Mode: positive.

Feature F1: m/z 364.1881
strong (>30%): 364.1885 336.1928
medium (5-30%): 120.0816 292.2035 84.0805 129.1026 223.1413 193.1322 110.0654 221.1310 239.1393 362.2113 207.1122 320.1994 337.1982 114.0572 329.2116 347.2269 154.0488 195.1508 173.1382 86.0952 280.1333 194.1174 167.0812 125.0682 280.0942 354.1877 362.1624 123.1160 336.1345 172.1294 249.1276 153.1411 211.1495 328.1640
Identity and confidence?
Ion formula probably C18H26N3O5+. A better scan would help confirm this. RT = 3.5 min.
Peak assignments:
- 84.0805 C5H10N+
- 120.0816 C8H10N+
- 123.1160 C9H15+
- 129.1026 C6H13N2O+
- 167.0812 C8H11N2O2+ (loss of C10H15NO3)
- 194.1174 C11H16NO2+ (loss of C7H10N2O3)
- 195.1508 C11H19N2O+ (loss of C7H7NO4)
- 207.1122 C11H15N2O2+ (loss of C7H11NO3)
- 211.1495 C16H19+ (loss of C2H7N3O5)
- 239.1393 C12H19N2O3+ (loss of C6H7NO2)
- 280.0942 C12H14N3O5+ (loss of C6H12)
- 292.2035 C16H26N3O2+ (loss of C2O3)
- 320.1994 C17H26N3O3+ (loss of CO2)
- 328.1640 C18H22N3O3+ (loss of 2 H2O)
- 336.1928 C17H26N3O4+ (loss of CO)
- 364.1885 C18H26N3O5+ precursor

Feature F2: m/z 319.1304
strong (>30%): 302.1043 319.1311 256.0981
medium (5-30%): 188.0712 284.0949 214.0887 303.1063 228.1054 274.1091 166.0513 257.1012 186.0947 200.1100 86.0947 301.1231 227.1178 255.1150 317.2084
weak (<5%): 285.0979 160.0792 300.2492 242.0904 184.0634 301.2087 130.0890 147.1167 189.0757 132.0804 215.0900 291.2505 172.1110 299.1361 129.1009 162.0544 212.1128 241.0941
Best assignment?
Mass differences fit NH3 to 302.1043. Candidate ion formulas, none certain: C11H24N2NaO5S+ (74% of fragment height). RT = 3.5 min

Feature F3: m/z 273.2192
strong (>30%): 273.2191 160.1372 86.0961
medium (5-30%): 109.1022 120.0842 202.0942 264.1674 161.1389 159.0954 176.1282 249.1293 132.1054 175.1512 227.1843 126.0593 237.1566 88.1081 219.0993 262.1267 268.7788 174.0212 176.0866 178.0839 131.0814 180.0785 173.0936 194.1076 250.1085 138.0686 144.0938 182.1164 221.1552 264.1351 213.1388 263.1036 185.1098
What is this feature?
Ion formula C14H29N2O3+; adduct and structure open. A better scan would help confirm this. Much of the strong signal is not assigned to this ion. RT = 3.6 min

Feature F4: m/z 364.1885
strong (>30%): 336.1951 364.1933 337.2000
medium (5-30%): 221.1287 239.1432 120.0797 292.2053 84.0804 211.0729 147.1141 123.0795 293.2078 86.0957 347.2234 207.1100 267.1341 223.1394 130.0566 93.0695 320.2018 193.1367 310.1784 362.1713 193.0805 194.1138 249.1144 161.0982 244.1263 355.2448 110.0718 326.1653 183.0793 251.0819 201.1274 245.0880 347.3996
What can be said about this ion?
Mass differences fit CO to 336.1951. By mass alone: 93.0695 C7H9+, 86.0957 C5H12N+, 84.0804 C5H10N+. Often a marker: 86.0957 (leucine or isoleucine immonium), 84.0804 (lysine or pipecolate immonium); isomers are possible. RT = 3.6 min

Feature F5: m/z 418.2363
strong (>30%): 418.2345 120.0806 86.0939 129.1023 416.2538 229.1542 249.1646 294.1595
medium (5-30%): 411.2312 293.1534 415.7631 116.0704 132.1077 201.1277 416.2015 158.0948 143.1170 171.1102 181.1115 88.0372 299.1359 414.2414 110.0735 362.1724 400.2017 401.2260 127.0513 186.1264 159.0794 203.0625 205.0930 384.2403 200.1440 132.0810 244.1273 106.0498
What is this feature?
Mass differences fit C4H8 to 362.1724. By mass alone: 132.0810 C9H10N+, 120.0806 C8H10N+, 116.0704 C5H10NO2+, 106.0498 C3H8NO3+. Often a marker: 120.0806 (phenylalanine immonium); isomers are possible. RT = 3.4 min

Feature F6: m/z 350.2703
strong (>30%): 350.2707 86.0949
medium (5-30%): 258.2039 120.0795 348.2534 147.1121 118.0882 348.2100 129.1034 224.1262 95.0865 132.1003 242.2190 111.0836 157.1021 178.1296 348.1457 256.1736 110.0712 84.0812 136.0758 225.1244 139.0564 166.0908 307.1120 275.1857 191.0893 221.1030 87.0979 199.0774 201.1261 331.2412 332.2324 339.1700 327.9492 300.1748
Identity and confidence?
Ion formula probably C21H36NO3+. RT = 3.4 min

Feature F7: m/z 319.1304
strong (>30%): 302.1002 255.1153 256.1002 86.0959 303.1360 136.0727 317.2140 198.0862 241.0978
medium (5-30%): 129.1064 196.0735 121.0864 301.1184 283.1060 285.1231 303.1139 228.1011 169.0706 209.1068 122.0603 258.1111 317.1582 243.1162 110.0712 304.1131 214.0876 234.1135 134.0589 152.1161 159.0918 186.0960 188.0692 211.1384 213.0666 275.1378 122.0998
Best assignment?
Ion formula C16H19N2O5+; adduct and structure open. A better scan would help confirm this. RT = 3.4 min

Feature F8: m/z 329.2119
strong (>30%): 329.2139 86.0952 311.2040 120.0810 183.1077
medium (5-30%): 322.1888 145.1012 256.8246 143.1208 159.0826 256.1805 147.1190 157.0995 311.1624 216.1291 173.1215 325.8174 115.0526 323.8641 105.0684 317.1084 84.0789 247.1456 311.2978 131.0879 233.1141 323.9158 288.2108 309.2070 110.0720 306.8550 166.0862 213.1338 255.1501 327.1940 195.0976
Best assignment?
Mass differences fit HF to 309.2070. By mass alone: 145.1012 C11H13+, 120.0810 C8H10N+. Often a marker: 120.0810 (phenylalanine immonium); isomers are possible. RT = 3.5 min

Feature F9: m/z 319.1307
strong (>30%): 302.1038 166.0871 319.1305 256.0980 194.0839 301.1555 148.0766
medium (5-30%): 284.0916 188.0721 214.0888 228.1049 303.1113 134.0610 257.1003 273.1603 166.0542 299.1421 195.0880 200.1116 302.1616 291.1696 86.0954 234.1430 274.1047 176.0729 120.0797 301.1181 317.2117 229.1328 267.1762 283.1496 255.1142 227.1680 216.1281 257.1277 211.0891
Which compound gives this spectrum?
Ion formula probably C16H19N2O5+. RT = 3.6 min.
Peak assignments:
- 86.0954 C5H12N+
- 134.0610 C8H8NO+ (loss of C8H11NO4)
- 148.0766 C9H10NO+ (loss of C7H9NO4)
- 166.0871 C9H12NO2+ (loss of C7H7NO3)
- 188.0721 C11H10NO2+ (loss of C5H9NO3)
- 194.0839 C13H10N2+•
- 229.1328 C14H17N2O+ (loss of C2H2O4)
- 255.1142 C15H15N2O2+ (loss of CH2O2 + H2O)
- 256.0980 C15H14NO3+ (loss of CH5NO2)
- 257.1277 C15H17N2O2+ (loss of CH2O3)
- 284.0916 C16H14NO4+ (loss of H2O + NH3)
- 301.1181 C16H17N2O4+ (loss of H2O)
- 302.1038 C16H16NO5+ (loss of NH3)
- 303.1113 C16H17NO5+•
- 319.1305 C16H19N2O5+ precursor

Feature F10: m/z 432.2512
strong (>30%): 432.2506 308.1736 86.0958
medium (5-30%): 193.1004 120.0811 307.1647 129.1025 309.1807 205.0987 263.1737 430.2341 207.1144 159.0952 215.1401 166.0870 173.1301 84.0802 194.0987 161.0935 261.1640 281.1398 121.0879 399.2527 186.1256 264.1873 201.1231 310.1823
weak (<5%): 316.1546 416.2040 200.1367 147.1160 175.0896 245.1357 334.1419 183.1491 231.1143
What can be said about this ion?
By mass alone: 120.0811 C8H10N+, 86.0958 C5H12N+, 84.0802 C5H10N+. Often a marker: 120.0811 (phenylalanine immonium), 86.0958 (leucine or isoleucine immonium); isomers are possible. Candidate ion formulas, none certain: C23H34N3O5+ (92% of fragment height). RT = 3.5 min

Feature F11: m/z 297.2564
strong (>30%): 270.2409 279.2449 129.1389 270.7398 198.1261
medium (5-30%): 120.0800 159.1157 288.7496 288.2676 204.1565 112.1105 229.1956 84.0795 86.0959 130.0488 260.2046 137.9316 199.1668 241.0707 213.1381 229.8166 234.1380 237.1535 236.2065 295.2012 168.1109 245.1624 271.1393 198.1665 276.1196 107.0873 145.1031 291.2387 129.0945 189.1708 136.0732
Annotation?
Mass differences fit H2O to 279.2449. By mass alone: 86.0959 C5H12N+. Often a marker: 86.0959 (leucine or isoleucine immonium); isomers are possible. RT = 3.5 min

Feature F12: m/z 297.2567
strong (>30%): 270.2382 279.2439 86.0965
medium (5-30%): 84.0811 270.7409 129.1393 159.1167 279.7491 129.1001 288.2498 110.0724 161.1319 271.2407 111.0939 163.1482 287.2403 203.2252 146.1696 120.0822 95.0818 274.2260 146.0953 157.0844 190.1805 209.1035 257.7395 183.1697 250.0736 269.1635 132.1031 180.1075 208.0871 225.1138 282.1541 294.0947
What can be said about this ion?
By mass alone: 163.1482 C12H19+, 159.1167 C12H15+, 132.1031 C6H14NO2+, 86.0965 C5H12N+, 84.0811 C5H10N+. Often a marker: 86.0965 (leucine or isoleucine immonium), 84.0811 (lysine or pipecolate immonium); isomers are possible. RT = 3.4 min

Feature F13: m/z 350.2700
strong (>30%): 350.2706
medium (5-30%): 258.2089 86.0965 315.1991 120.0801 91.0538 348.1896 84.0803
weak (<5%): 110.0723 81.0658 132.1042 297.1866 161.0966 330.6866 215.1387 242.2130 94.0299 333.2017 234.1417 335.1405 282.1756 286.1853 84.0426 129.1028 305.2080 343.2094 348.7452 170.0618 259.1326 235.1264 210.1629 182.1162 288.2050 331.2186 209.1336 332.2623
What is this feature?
Ion formula C21H36NO3+; adduct and structure open. RT = 3.4 min

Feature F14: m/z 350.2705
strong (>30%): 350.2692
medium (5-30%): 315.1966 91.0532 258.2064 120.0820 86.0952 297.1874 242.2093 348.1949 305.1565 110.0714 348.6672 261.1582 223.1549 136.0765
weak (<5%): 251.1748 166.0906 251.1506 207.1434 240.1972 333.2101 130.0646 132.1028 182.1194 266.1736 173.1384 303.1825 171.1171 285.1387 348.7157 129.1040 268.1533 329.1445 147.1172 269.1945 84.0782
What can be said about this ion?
Ion formula probably C21H36NO3+. RT = 3.4 min

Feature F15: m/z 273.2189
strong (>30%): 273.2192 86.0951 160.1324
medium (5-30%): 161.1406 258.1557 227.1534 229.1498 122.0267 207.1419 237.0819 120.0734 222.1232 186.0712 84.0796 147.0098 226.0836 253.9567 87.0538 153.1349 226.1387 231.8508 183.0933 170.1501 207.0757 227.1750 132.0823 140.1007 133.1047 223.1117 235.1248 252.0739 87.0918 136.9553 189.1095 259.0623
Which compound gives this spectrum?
Ion formula C14H29N2O3+; adduct and structure open. A better scan would help confirm this. RT = 3.5 min

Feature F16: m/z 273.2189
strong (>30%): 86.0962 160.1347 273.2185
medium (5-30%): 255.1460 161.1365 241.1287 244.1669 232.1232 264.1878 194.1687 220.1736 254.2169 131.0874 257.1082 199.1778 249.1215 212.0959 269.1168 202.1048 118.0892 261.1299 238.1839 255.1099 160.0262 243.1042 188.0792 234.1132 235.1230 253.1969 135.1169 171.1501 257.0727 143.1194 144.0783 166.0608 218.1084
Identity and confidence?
Likely formula C14H28N2O3 ([M+H]+, ion C14H29N2O3+). RT = 3.5 min.
Peak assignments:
- 86.0962 C5H12N+ (loss of C9H17NO3)
- 135.1169 C10H15+ (loss of C4H14N2O3)
- 143.1194 C7H15N2O+ (loss of C7H14O2)
- 160.1347 C8H18NO2+ (loss of C6H11NO)
- 171.1501 C9H19N2O+ (loss of C5H10O2)
- 273.2185 C14H29N2O3+ precursor

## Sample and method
Organism: Mus musculus
Acquired on: maXis
This injection: extract: ethanol-water (9:1); material: feces; genotype: Cd8a knockout; strain: C57Bl/6; health: NASH, obesity, CD8KO; time: 6 months; method: reverse phase C18, ESI positive, maXis Impact HD; treatment: high-fat diet; antibiotics: none
Data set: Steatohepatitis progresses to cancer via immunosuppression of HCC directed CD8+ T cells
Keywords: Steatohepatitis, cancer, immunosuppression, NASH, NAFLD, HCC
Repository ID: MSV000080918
